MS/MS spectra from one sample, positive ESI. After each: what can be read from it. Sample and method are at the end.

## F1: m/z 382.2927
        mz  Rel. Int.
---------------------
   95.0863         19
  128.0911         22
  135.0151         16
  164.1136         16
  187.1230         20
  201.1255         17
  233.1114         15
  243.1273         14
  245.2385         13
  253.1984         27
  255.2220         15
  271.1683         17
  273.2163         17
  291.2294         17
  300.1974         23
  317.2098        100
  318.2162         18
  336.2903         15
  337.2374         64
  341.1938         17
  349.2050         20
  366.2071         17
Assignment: Mass differences fit C2H7N to 337.2374, CH2O2 to 336.2903, C3H9NO2 to 291.2294. Small ions: 95.0863 C7H11+. Retention time: 4.8 min.

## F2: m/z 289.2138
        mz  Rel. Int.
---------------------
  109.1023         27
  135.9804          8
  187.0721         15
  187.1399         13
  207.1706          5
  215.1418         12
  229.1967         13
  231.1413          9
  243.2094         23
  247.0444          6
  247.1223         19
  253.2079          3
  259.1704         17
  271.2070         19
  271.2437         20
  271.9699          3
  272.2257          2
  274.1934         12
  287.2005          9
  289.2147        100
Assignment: Mass differences fit CH2O2 to 243.2094. Small ions: 109.1023 C8H13+. Retention time: 5.6 min.

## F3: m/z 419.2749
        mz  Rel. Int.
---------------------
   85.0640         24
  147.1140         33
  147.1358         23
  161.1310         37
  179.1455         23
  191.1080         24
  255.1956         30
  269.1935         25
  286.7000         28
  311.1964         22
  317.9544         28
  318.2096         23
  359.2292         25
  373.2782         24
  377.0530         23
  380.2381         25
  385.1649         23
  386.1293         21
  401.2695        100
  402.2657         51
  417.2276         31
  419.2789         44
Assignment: Best ion formula, uncertain: C25H39O5+. A better scan would help confirm this. Some main peaks are unassigned, so the spectrum may be mixed. Retention time: 4.6 min.

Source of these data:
Source: Homo sapiens
Instrument: maXis
Preparation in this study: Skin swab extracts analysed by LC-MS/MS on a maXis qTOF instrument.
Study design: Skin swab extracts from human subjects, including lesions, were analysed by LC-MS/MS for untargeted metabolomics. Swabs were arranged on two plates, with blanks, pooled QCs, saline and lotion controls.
Material: skin swab extract
Data set: skin swabs
